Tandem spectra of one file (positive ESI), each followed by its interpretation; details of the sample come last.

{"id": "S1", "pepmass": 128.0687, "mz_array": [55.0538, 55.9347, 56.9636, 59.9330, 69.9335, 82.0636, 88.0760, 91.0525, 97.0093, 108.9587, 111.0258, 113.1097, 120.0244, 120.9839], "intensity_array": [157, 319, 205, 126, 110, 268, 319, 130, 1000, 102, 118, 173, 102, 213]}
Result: Mass differences fit CH2O2 to 82.0636. RT = 245 s

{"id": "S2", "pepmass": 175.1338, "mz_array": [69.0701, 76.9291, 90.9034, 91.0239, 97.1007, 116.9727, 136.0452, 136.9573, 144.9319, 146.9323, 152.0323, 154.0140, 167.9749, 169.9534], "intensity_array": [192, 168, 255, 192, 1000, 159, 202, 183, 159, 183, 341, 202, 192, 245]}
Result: No annotation. RT = 549 s

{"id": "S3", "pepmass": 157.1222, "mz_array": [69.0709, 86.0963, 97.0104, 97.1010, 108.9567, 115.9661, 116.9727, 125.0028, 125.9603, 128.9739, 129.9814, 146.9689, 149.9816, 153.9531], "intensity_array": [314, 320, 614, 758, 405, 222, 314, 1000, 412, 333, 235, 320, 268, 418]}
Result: Mass differences fit C2H4O2 to 97.1010. RT = 523 s

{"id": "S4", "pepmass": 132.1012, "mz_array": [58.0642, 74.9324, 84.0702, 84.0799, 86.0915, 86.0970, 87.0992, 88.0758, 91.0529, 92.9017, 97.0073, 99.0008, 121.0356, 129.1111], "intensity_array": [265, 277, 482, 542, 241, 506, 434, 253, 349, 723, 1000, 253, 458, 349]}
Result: Best ion formula, uncertain: C6H14NO2+. Much of the strong signal is not assigned to this ion. RT = 507 s

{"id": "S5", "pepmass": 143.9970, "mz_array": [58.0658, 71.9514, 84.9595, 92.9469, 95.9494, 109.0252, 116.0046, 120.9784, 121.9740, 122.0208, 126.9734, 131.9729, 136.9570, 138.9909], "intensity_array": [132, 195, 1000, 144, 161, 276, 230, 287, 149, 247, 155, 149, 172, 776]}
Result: Unknown. RT = 535 s

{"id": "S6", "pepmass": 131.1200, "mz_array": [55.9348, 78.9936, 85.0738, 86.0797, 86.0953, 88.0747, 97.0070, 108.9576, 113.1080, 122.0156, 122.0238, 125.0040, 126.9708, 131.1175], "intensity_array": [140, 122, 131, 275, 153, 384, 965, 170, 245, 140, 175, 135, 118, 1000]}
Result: Unknown. RT = 385 s

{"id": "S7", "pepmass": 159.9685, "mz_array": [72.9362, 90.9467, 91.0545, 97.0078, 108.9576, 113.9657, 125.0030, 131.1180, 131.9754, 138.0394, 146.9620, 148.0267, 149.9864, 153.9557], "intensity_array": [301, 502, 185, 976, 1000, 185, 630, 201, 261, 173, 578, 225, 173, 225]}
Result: Reads as inorganic or metal-containing ion. RT = 457 s

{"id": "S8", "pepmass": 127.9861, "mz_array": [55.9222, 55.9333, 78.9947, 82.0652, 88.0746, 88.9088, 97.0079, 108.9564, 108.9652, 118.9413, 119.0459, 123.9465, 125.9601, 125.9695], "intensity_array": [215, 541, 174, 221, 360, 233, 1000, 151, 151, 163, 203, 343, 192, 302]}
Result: No annotation. RT = 89 s

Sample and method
Acquired on: UHPLC-ESI-MS qTof
Sample metadata: run type: blank
Dataset: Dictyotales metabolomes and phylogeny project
